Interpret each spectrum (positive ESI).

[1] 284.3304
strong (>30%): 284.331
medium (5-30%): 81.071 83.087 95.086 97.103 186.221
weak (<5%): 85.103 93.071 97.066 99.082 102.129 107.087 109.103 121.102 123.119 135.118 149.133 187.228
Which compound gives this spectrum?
Ion formula probably C19H42N+. A better scan would help confirm this. Eluted at 6.7 min.
Annotated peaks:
- m/z 284.331 precursor
- m/z 186.221 C12H28N+
- m/z 102.129 C6H16N+
- m/z 97.103 C7H13+
- m/z 85.103 C6H13+
- m/z 83.087 C6H11+

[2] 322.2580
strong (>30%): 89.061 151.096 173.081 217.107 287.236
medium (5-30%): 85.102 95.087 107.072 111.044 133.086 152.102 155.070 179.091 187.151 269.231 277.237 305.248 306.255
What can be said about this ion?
C16H36NO5+; most likely C16H32O5 as [M+NH4]+. No structure assigned. Eluted at 6.5 min.
Annotated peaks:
- m/z 277.237 C15H33O4+
- m/z 179.091 C7H15O5+
- m/z 173.081 C8H13O4+
- m/z 155.070 C8H11O3+
- m/z 151.096 C6H15O4+
- m/z 133.086 C6H13O3+
- m/z 111.044 C6H7O2+
- m/z 107.072 C4H11O3+
- m/z 95.087 C7H11+
- m/z 89.061 C4H9O2+
- m/z 85.102 C6H13+
Possible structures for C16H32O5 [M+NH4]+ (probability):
- CCCCCCCCCOCCOCCOCCOC=O (in silico) (11%)
- none of these (89%)

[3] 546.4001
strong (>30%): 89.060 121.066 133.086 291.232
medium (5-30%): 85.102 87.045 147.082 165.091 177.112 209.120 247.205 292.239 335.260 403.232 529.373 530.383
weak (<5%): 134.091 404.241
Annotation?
[M+NH4]+ of C29H52O8; a weak lead is CCCCCCCCCc1ccc(OCCOCCOCCOCCOCCOCCOCCO)cc1 or something close to it. Class: Benzene and substituted derivatives. Eluted at 6.8 min.
Annotated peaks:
- m/z 529.373 C29H53O8+
- m/z 403.232 C20H35O8+
- m/z 292.239 C19H32O2+•
- m/z 291.232 C19H31O2+
- m/z 247.205 C17H27O+
- m/z 209.120 C15H15N+•
- m/z 165.091 C10H13O2+
- m/z 121.066 C8H9O+
- m/z 87.045 C4H7O2+
- m/z 85.102 C6H13+
Possible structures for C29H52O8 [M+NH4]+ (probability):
- CCCCCCCCCc1ccc(OCCOCCOCCOCCOCCOCCOCCO)cc1 (22%)
- CCCCCCC(C)(C)c1ccc(OCCOCCOCCOCCOCCOCCOCCO)cc1 (18%)
- none of these (60%)

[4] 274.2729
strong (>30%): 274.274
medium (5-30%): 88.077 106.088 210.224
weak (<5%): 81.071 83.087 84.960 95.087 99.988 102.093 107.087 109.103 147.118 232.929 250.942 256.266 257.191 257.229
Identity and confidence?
Ion formula probably C16H36NO2+. Eluted at 6.5 min.
Annotated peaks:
- m/z 274.274 precursor
- m/z 256.266 C16H34NO+
- m/z 109.103 C8H13+
- m/z 107.087 C8H11+
- m/z 106.088 C4H12NO2+
- m/z 102.093 C5H12NO+
- m/z 95.087 C7H11+
- m/z 88.077 C4H10NO+
- m/z 83.087 C6H11+
- m/z 81.071 C6H9+
Possible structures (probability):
- Palmitic acid, CCCCCCCCCCCCCCCC(=O)O as [M+NH4]+ (29%)
- Lauryldiethanolamine, CCCCCCCCCCCCN(CCO)CCO as [M+H]+ (5%)
- none of these (66%)

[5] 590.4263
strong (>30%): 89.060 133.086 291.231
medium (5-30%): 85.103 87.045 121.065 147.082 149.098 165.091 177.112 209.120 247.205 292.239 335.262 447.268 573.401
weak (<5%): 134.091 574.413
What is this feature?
[M+NH4]+ of C31H56O9; a weak lead is CCCCCCCCCc1ccc(OCCOCCOCCOCCOCCOCCOCCOCCO)cc1 or something close to it. Eluted at 6.8 min.
Annotated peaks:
- m/z 573.401 C31H57O9+
- m/z 291.231 C19H31O2+
- m/z 247.205 C17H27O+
- m/z 165.091 C10H13O2+
- m/z 121.065 C8H9O+
- m/z 87.045 C4H7O2+
- m/z 85.103 C6H13+
Possible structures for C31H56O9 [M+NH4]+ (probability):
- CCCCCCCCCc1ccc(OCCOCCOCCOCCOCCOCCOCCOCCO)cc1 (30%)
- CCCCCCC(C)(C)c1ccc(OCCOCCOCCOCCOCCOCCOCCOCCO)cc1 (20%)
- none of these (50%)

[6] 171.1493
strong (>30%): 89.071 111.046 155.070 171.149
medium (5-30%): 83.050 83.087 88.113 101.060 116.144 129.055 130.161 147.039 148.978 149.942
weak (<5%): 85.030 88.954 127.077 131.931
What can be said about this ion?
C9H19N2O+; most likely C9H18N2O as [M+H]+. No structure assigned. Eluted at 6.8 min.

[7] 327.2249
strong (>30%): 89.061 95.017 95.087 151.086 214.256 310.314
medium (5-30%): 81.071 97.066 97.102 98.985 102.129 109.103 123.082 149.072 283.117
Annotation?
Fragments with one fitting formula: 123.082 C8H11O+, 102.129 C6H16N+, 97.102 C7H13+, 95.087 C7H11+, 89.061 C4H9O2+, 81.071 C6H9+. Eluted at 6.6 min.

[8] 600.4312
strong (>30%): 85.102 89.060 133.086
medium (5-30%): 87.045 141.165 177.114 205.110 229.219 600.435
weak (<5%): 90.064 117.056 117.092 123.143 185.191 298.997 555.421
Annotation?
C29H62NO11+; most likely C29H58O11 as [M+NH4]+. No structure assigned. A better scan would help confirm this. Eluted at 6.7 min.
Annotated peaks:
- m/z 600.435 precursor
- m/z 205.110 C12H15NO2+•
- m/z 177.114 C11H15NO+•
- m/z 141.165 C10H21+
- m/z 133.086 C6H13O3+
- m/z 89.060 C4H9O2+
- m/z 87.045 C4H7O2+
- m/z 85.102 C6H13+
Possible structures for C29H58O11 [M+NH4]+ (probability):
- CCCCCCCCCCCOCCOCCOCCOCCOCCOCCOCCOCCOCC(=O)O (in silico) (12%)
- CCCCCCCCCCC(=O)OCCOCCOCCOCCOCCOCCOCCOCCOCCO (in silico) (3%)
- none of these (85%)

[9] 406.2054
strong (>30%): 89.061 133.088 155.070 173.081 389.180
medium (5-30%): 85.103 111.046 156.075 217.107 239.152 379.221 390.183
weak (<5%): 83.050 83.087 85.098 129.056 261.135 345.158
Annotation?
[M+NH4]+ of C18H28O9; a weak lead is 1,4,7,14,17-pentaoxacyclotricosane-8,13,18,23-tetrone, O=C1CCCCC(=O)OCCOC(=O)CCCCC(=O)OCCOCCO1 or something close to it. Eluted at 6.9 min.
Annotated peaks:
- m/z 389.180 C18H29O9+
- m/z 217.107 C10H17O5+
- m/z 173.081 C8H13O4+
- m/z 155.070 C8H11O3+
- m/z 111.046 C6H7O2+
- m/z 89.061 C4H9O2+
Possible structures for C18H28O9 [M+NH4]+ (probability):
- 1,4,7,14,17-pentaoxacyclotricosane-8,13,18,23-tetrone, O=C1CCCCC(=O)OCCOC(=O)CCCCC(=O)OCCOCCO1 (36%)
- none of these (64%)

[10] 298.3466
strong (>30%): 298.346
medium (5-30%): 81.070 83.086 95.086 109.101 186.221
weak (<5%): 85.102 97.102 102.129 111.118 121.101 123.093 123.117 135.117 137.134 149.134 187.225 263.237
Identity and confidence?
Composition C20H44N+; not identified further. A better scan would help confirm this. Eluted at 6.9 min.
Annotated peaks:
- m/z 298.346 precursor
- m/z 186.221 C12H28N+
- m/z 111.118 C8H15+
- m/z 97.102 C7H13+
- m/z 85.102 C6H13+
- m/z 83.086 C6H11+

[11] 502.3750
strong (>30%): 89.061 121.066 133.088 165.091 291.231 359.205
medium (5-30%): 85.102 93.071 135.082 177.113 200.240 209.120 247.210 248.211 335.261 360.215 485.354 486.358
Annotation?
[M+NH4]+ of C27H48O7; a weak lead is CCCCCCCCCc1ccc(OCCOCCOCCOCCOCCOCCO)cc1 or something close to it. Eluted at 6.8 min.
Annotated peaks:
- m/z 359.205 C18H31O7+
- m/z 209.120 C15H15N+•
- m/z 165.091 C10H13O2+
- m/z 135.082 C9H11O+
- m/z 93.071 C7H9+
- m/z 85.102 C6H13+
Possible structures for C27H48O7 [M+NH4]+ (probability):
- CCCCCCC(C)(C)c1ccc(OCCOCCOCCOCCOCCOCCO)cc1 (21%)
- CCCCCCCCCc1ccc(OCCOCCOCCOCCOCCOCCO)cc1 (14%)
- none of these (65%)

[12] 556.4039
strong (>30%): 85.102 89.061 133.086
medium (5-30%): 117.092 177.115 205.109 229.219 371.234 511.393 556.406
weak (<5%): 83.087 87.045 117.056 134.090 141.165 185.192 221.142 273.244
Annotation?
Ion formula probably C27H58NO10+. A better scan would help confirm this. Eluted at 6.7 min.
Annotated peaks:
- m/z 556.406 precursor
- m/z 273.244 C16H33O3+
- m/z 177.115 C11H15NO+•
- m/z 133.086 C6H13O3+
- m/z 117.092 C6H13O2+
- m/z 89.061 C4H9O2+
- m/z 85.102 C6H13+
Possible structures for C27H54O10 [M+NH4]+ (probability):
- CCCCCCCCCCCOCCOCCOCCOCCOCCOCCOCCOCC(=O)O (28%)
- none of these (72%)

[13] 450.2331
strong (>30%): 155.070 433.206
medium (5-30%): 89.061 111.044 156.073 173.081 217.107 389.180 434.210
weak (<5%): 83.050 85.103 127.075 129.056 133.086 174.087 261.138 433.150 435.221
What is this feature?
Likely 1,4,7,14,17,20-hexaoxacyclohexacosane-8,13,21,26-tetrone, O=C1CCCCC(=O)OCCOCCOC(=O)CCCCC(=O)OCCOCCO1 (C20H32O10, [M+NH4]+). Eluted at 6.8 min.
Annotated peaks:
- m/z 433.206 C20H33O10+
- m/z 389.180 C18H29O9+
- m/z 217.107 C10H17O5+
- m/z 173.081 C8H13O4+
- m/z 155.070 C8H11O3+
- m/z 133.086 C6H13O3+
- m/z 111.044 C6H7O2+
- m/z 89.061 C4H9O2+
- m/z 83.050 C5H7O+
Possible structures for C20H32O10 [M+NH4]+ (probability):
- 1,4,7,14,17,20-hexaoxacyclohexacosane-8,13,21,26-tetrone, O=C1CCCCC(=O)OCCOCCOC(=O)CCCCC(=O)OCCOCCO1 (74%)
- none of these (26%)

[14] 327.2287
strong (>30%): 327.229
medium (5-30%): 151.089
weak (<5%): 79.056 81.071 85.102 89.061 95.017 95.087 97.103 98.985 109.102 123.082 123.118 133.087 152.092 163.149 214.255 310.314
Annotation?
Ion formula probably C20H32NaO2+. This ion alone may not settle the call. Eluted at 6.7 min.

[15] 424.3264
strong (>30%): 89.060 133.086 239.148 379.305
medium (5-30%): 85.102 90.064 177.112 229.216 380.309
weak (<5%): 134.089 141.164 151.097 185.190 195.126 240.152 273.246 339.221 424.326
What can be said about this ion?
Ion formula probably C21H46NO7+. Eluted at 6.8 min.
Annotated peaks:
- m/z 424.326 precursor
- m/z 379.305 C20H43O6+
- m/z 239.148 C10H23O6+
- m/z 229.216 C14H29O2+
- m/z 177.112 C8H17O4+
- m/z 151.097 C6H15O4+
- m/z 133.086 C6H13O3+
- m/z 89.060 C4H9O2+
- m/z 85.102 C6H13+
Possible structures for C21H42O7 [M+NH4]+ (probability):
- CCCCCCCCCCOCCOCCOCCOCCOCCOC=O (in silico) (13%)
- none of these (87%)

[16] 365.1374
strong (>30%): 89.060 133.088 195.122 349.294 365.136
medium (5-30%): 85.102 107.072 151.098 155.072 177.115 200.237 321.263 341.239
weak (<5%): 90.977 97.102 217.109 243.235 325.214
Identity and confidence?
Ion formula probably C20H22NaO5+. This ion alone may not settle the call. Eluted at 6.5 min.

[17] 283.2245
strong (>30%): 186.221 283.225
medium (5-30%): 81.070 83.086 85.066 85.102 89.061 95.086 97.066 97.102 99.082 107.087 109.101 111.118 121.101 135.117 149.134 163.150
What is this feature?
Ion formula probably C15H32NaO3+. This ion alone may not settle the call. Eluted at 6.6 min.
Annotated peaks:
- m/z 283.225 precursor
- m/z 135.117 C10H15+
- m/z 121.101 C9H13+
- m/z 111.118 C8H15+
- m/z 109.101 C8H13+
- m/z 107.087 C8H11+
- m/z 99.082 C6H11O+
- m/z 97.102 C7H13+
- m/z 97.066 C6H9O+
- m/z 95.086 C7H11+
- m/z 85.102 C6H13+
- m/z 85.066 C5H9O+
- m/z 83.086 C6H11+
- m/z 81.070 C6H9+

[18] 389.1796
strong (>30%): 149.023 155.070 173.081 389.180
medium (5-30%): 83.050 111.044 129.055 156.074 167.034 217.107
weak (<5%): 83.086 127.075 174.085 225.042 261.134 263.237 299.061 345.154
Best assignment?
[M+H]+ of C18H28O9; best candidate, uncertain: 1,4,7,14,17-pentaoxacyclotricosane-8,13,18,23-tetrone, O=C1CCCCC(=O)OCCOC(=O)CCCCC(=O)OCCOCCO1. Eluted at 6.6 min.
Annotated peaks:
- m/z 389.180 precursor
- m/z 345.154 C16H25O8+
- m/z 217.107 C10H17O5+
- m/z 173.081 C8H13O4+
- m/z 167.034 C8H7O4+
- m/z 155.070 C8H11O3+
- m/z 149.023 C8H5O3+
- m/z 129.055 C6H9O3+
- m/z 127.075 C7H11O2+
- m/z 111.044 C6H7O2+
- m/z 83.050 C5H7O+
Possible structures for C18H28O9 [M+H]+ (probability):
- 1,4,7,14,17-pentaoxacyclotricosane-8,13,18,23-tetrone, O=C1CCCCC(=O)OCCOC(=O)CCCCC(=O)OCCOCCO1 (65%)
- none of these (35%)

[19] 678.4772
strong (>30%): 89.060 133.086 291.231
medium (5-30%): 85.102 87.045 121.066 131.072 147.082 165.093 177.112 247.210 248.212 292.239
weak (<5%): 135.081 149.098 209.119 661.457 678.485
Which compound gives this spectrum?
[M+NH4]+ of C35H64O11; a weak lead is CCCCCCCCCc1ccc(OCCOCCOCCOCCOCCOCCOCCOCCOCCOCCO)cc1 or something close to it. Eluted at 6.6 min.
Annotated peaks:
- m/z 678.485 precursor
- m/z 291.231 C19H31O2+
- m/z 177.112 C8H17O4+
- m/z 149.098 C10H13O+
- m/z 147.082 C10H11O+
- m/z 135.081 C9H11O+
- m/z 133.086 C6H13O3+
- m/z 131.072 C6H11O3+
- m/z 89.060 C4H9O2+
- m/z 87.045 C4H7O2+
- m/z 85.102 C6H13+
Possible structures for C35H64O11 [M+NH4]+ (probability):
- CCCCCCCCCc1ccc(OCCOCCOCCOCCOCCOCCOCCOCCOCCOCCO)cc1 (18%)
- CCCCCCC(C)(C)c1ccc(OCCOCCOCCOCCOCCOCCOCCOCCOCCOCCO)cc1 (14%)
- CC(C)CC(C)CC(C)c1ccc(OCCOCCOCCOCCOCCOCCOCCOCCOCCOCCO)cc1 (6%)
- none of these (62%)

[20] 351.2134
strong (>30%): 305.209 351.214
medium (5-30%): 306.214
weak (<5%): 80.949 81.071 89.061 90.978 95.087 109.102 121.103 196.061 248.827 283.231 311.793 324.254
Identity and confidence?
Ion formula probably C18H32NaO5+. This spectrum alone may not be enough to confirm it. Eluted at 6.7 min.
Annotated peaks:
- m/z 351.214 precursor
- m/z 305.209 C17H30NaO3+
- m/z 121.103 C9H13+
- m/z 109.102 C8H13+
- m/z 95.087 C7H11+

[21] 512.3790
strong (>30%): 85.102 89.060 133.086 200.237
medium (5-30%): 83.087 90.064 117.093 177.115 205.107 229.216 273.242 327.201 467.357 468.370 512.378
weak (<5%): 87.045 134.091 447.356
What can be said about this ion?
Losses from the precursor: CH3NO to 467.357. Fragments with one fitting formula: 117.093 C6H13O2+, 89.060 C4H9O2+, 85.102 C6H13+, 83.087 C6H11+. Tentative formulas, best first: C25H54NO9+ (90% of fragment height). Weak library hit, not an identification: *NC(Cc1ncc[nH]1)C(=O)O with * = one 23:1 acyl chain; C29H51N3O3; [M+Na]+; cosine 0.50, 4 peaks. Eluted at 6.7 min.

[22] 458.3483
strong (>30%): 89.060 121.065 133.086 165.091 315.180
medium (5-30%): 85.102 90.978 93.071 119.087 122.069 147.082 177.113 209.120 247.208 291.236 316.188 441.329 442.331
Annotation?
[M+NH4]+ of C25H44O6; a weak lead is CCCCCCCCCc1ccc(OCCOCCOCCOCCOCCO)cc1 or something close to it. Eluted at 6.8 min.
Annotated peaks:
- m/z 315.180 C16H27O6+
- m/z 247.208 C17H27O+
- m/z 209.120 C15H15N+•
- m/z 165.091 C10H13O2+
- m/z 121.065 C8H9O+
- m/z 93.071 C7H9+
- m/z 85.102 C6H13+
Possible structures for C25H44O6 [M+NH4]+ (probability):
- CCCCCCC(C)(C)c1ccc(OCCOCCOCCOCCOCCO)cc1 (28%)
- CCCCCCCCCc1ccc(OCCOCCOCCOCCOCCO)cc1 (14%)
- none of these (58%)

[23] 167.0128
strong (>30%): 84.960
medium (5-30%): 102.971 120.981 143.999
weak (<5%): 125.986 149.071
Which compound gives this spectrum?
Likely calcium adduct ion: CaC5H7N2O2+. Eluted at 6.5 min.

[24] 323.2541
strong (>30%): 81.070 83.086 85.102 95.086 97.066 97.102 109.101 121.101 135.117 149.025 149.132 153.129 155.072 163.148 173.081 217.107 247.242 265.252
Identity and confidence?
Fragments with one fitting formula: 121.101 C9H13+, 109.101 C8H13+, 97.102 C7H13+, 97.066 C6H9O+, 95.086 C7H11+, 85.102 C6H13+, 83.086 C6H11+, 81.070 C6H9+. Eluted at 6.8 min.

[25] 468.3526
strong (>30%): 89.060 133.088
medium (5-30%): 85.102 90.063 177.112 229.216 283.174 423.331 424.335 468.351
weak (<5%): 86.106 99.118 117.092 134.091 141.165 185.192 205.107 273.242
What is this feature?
Ion formula probably C23H50NO8+. This ion alone may not settle the call. Eluted at 6.8 min.
Annotated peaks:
- m/z 468.351 precursor
- m/z 423.331 C22H47O7+
- m/z 283.174 C12H27O7+
- m/z 273.242 C16H33O3+
- m/z 229.216 C14H29O2+
- m/z 205.107 C9H17O5+
- m/z 177.112 C8H17O4+
- m/z 133.088 C6H13O3+
- m/z 89.060 C4H9O2+
- m/z 85.102 C6H13+

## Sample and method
Instrument: Q Exactive
Study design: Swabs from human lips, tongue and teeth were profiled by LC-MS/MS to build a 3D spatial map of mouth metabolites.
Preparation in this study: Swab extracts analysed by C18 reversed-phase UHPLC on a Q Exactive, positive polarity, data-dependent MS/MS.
Method: C18 RP-UHPLC, Q Exactive, positive mode
Run type: standard
Title: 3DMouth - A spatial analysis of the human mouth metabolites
